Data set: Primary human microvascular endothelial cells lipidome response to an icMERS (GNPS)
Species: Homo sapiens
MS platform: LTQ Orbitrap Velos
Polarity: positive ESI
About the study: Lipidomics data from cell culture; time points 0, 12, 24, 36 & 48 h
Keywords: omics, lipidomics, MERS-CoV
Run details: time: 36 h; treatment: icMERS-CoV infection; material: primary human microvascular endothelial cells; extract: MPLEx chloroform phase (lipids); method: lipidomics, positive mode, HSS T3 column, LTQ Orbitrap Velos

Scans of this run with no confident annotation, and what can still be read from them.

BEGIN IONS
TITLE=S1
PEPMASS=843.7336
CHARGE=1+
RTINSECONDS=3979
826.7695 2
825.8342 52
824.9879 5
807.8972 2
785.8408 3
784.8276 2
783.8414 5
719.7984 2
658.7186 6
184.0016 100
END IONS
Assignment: Tentatively the lipid SM 44:1;O2 (C49H99N2O6P, [M+H]+). A better scan would help confirm this.
Peak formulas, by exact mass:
184.0016: C3H7NO6P+

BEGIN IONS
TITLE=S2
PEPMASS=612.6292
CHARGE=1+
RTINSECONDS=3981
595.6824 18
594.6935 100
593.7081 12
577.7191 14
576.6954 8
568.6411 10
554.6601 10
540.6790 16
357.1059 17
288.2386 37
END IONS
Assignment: Reads as inorganic or metal-containing ion.

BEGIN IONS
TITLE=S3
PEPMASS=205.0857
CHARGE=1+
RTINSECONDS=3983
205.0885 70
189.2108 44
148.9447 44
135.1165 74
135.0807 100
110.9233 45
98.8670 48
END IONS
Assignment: Best ion formula, uncertain: C12H13O3+.

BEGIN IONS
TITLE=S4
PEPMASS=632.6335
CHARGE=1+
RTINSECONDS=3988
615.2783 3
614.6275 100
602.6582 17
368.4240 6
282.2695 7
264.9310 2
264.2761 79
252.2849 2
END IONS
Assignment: The ion is C42H82NO2+. A better scan would help confirm this.

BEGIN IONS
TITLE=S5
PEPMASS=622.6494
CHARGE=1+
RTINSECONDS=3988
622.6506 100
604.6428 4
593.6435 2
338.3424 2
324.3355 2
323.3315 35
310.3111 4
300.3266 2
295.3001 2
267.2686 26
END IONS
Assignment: Best ion formula, uncertain: C41H84NO2+.
Peak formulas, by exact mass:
622.6506: C41H84NO2+ (precursor)
338.3424: C22H44NO+
323.3315: C22H43O+
310.3111: C20H40NO+
300.3266: C19H42NO+
295.3001: C20H39O+
267.2686: C18H35O+

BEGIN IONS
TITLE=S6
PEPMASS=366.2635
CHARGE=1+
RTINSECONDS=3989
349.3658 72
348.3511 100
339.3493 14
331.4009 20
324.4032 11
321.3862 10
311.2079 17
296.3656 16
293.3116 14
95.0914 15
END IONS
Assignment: Best ion formula, uncertain: C21H36NO4+.

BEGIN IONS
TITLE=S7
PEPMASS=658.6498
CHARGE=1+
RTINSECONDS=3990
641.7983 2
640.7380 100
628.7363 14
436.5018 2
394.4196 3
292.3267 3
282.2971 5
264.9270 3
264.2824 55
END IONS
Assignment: The ion is C44H84NO2+. A better scan would help confirm this. Some main peaks are unassigned, so the spectrum may be mixed.

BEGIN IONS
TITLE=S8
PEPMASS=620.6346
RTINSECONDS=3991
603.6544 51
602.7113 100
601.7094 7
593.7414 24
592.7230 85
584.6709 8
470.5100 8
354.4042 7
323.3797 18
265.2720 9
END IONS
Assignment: Reads as inorganic or metal-containing ion.
